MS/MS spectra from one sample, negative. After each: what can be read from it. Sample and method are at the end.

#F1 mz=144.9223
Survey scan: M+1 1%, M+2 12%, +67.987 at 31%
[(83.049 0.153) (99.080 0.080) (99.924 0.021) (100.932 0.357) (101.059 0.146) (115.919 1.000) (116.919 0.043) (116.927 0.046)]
Likely inorganic or metal-containing ion. Eluted at 25.9 min. Energy setting: 21.5.

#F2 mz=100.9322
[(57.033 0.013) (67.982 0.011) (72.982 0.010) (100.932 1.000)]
Likely inorganic or metal-containing ion. This scan alone may not settle the call. Eluted at 25.9 min. Energy setting: 21.5.

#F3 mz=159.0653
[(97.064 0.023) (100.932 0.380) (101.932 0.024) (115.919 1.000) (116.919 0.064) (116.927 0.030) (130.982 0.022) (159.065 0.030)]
Likely inorganic or metal-containing ion. The spectrum may be mixed. Eluted at 25.9 min. Energy setting: 21.5.

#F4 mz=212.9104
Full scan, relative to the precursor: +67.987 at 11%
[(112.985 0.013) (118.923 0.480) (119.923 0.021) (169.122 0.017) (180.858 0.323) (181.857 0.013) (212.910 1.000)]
Likely inorganic or metal-containing ion. Eluted at 25.9 min. Energy setting: 21.5.

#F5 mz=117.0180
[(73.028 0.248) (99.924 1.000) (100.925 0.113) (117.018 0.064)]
Likely inorganic or metal-containing ion. The spectrum may be mixed. Eluted at 25.9 min. Energy setting: 21.5.

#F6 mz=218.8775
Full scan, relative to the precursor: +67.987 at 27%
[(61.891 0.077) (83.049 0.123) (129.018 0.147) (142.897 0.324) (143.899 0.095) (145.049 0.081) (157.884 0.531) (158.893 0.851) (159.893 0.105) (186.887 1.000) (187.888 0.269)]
Likely inorganic or metal-containing ion. Eluted at 25.9 min. Energy setting: 21.5.

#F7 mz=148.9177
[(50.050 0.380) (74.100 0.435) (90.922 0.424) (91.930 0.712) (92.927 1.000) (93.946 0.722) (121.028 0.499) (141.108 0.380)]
Likely inorganic or metal-containing ion. The spectrum may be mixed. Eluted at 25.9 min. Energy setting: 21.5.

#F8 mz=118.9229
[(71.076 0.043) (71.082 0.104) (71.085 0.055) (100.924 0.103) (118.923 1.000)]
Likely inorganic or metal-containing ion. This scan alone may not settle the call. The spectrum may be mixed. Eluted at 25.9 min. Energy setting: 21.5.

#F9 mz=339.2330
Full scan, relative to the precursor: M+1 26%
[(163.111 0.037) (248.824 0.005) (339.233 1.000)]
[M-H]- of C23H32O2, probably 2,2`-Methylenebis(6-tert-butyl-p-cresol), Cc1cc(Cc2cc(C)cc(C(C)(C)C)c2O)c(O)c(C(C)(C)C)c1. Eluted at 25.9 min. Energy setting: 21.5.

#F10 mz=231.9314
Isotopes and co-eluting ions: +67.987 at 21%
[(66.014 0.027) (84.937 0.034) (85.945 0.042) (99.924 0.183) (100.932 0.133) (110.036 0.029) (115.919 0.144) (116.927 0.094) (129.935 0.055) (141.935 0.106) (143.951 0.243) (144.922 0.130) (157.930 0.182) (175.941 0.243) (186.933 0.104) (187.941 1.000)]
Likely inorganic or metal-containing ion. Eluted at 25.9 min. Energy setting: 21.5.

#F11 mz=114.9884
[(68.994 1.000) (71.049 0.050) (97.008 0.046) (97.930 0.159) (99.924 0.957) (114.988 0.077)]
Likely inorganic or metal-containing ion. This scan alone may not settle the call. The spectrum may be mixed. Eluted at 26.0 min. Energy setting: 21.5.

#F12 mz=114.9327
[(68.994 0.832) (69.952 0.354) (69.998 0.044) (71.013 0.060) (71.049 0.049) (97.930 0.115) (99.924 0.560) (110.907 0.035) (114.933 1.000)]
Likely inorganic or metal-containing ion. This scan alone may not settle the call. The spectrum may be mixed. Eluted at 26.0 min. Energy setting: 21.5.

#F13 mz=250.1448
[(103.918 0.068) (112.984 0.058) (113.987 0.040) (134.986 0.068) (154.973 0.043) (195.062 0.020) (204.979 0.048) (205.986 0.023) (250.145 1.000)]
Likely inorganic or metal-containing ion. The spectrum may be mixed. Eluted at 26.0 min. Energy setting: 21.5.

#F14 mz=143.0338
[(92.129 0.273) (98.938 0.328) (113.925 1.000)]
Likely inorganic or metal-containing ion. This scan alone may not settle the call. The spectrum may be mixed. Eluted at 26.0 min. Energy setting: 21.5.

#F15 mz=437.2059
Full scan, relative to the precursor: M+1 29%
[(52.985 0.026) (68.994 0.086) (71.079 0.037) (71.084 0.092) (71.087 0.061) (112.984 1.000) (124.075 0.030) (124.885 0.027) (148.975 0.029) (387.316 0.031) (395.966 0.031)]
Ion formula probably C23H30N2NaO5-. Another ion of the same compound would help confirm this. Eluted at 26.0 min. Energy setting: 21.5.

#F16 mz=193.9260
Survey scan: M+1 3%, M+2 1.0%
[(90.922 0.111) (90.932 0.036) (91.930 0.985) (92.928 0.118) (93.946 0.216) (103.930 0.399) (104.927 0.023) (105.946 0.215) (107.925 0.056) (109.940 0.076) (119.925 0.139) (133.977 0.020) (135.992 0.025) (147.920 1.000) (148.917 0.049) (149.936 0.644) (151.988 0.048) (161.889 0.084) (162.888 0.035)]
Likely inorganic or metal-containing ion. Eluted at 26.0 min. Energy setting: 21.5.

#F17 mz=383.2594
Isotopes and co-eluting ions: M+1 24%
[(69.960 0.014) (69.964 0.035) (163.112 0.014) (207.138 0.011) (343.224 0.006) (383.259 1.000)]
The ion is C25H35O3-. This scan alone may not settle the call. Eluted at 26.0 min. Energy setting: 21.5.

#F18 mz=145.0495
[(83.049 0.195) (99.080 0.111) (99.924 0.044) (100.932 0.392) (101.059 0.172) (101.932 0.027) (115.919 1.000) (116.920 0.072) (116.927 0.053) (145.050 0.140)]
Likely inorganic or metal-containing ion. The spectrum may be mixed. Eluted at 26.0 min. Energy setting: 21.5.

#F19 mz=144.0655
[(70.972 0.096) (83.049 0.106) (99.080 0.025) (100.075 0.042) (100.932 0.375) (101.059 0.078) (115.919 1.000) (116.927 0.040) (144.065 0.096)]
Likely inorganic or metal-containing ion. Eluted at 26.0 min. Energy setting: 21.5.

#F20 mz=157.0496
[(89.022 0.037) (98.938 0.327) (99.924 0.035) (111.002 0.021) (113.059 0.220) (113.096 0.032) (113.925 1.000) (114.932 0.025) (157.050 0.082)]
Likely inorganic or metal-containing ion. The spectrum may be mixed. Eluted at 26.0 min. Energy setting: 21.5.

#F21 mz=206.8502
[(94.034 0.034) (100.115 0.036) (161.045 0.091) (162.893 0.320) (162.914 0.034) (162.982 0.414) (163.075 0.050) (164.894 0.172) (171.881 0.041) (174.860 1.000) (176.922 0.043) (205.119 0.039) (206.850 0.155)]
Likely inorganic or metal-containing ion. The spectrum may be mixed. Eluted at 26.0 min. Energy setting: 21.5.

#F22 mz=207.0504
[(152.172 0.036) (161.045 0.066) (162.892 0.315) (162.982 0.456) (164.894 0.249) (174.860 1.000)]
Likely inorganic or metal-containing ion. The spectrum may be mixed. Eluted at 26.0 min. Energy setting: 21.5.

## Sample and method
Species: Solanum lycopersicum
Mass spectrometer: Thermo Q Exactive Plus Orbitrap
Study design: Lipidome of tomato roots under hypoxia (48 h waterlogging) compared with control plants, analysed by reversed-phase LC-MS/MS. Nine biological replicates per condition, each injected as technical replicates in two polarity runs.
Sample metadata: extract: isopropanol/chloroform/methanol lipid extraction; treatment: control (no waterlogging); method: C30 reversed phase, negative mode; material: roots; strain: Moneymaker
Data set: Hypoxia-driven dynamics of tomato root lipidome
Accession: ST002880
